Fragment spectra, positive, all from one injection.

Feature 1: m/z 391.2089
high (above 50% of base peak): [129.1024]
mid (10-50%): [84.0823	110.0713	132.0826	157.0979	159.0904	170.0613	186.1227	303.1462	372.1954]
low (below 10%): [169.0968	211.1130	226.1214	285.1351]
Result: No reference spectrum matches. Formula: undetermined. Small ions: 157.0979 C7H13N2O2+, 129.1024 C6H13N2O+, 110.0713 C5H8N3+. RT = 2.9 min

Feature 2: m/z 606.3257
high (above 50% of base peak): [120.0815 [C8H10N+]	186.0885 [C7H12N3O3+]	233.1672	318.1839]
mid (10-50%): [86.0964 [C5H12N+]	129.0663 [C5H9N2O2+]	229.1295 [C9H17N4O3+]	234.1684	257.1247	261.1607 [C15H21N2O2+]	333.1569	346.1726 [C13H24N5O6+]	404.1940 [C19H26N5O5+]	606.3171]
Result: C28H44N7O8+; most likely C28H43N7O8 as [M+H]+. No structure assigned. Confidence 0.98. RT = 2.9 min

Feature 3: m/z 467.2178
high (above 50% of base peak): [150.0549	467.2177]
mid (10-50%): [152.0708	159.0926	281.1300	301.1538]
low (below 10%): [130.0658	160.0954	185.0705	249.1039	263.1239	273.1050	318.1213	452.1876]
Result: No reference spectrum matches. Formula: undetermined. Small ions: 159.0926 C10H11N2+, 130.0658 C9H8N+. RT = 3.7 min

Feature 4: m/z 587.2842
high (above 50% of base peak): [343.1660 [C19H23N2O4+]]
mid (10-50%): [344.1688]
low (below 10%): [466.2347 [C26H32N3O5+]	467.2409]
Result: C33H39N4O6+; most likely C33H38N4O6 as [M+H]+. No structure assigned. Confidence 0.79. RT = 4.1 min.
Ranked candidates for C33H38N4O6 [M+H]+: C=CC1=C(C)C(Cc2[nH]c(C=C3N=C(CC4NC(=O)C(C)=C4C=C)C(C)=C3CCC(=O)O)c(CCC(=O)O)c2C)NC1=O (in silico) 0.12 | not listed 0.88

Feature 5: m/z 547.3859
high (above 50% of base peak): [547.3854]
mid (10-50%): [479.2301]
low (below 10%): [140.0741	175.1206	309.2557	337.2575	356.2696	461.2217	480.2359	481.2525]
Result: Tentative composition C30H51N4O5+. This ion alone may not settle the call. RT = 4.5 min

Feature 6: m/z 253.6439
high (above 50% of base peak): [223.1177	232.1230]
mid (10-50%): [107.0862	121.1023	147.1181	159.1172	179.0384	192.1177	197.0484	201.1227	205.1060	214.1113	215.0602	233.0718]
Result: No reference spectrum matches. Formula: undetermined. RT = 5.7 min

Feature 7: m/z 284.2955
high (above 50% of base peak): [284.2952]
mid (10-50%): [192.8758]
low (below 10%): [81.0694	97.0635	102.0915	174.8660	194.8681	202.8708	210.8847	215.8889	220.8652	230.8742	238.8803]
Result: Tentative composition C18H38NO+. RT = 8.5 min

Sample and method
Organism: Acinonyx jubatus
MS platform: maXis
Preparation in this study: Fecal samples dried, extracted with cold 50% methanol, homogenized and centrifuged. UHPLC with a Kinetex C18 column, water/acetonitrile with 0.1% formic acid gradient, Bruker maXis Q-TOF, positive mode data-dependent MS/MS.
Method: C18 UHPLC, maXis Q-TOF, positive mode
Material: feces
Treatment: diet transition phase 2
Extract: 50% methanol
Study: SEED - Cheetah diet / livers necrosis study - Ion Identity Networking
Tags: cheetah, liver, diet, food, fecal
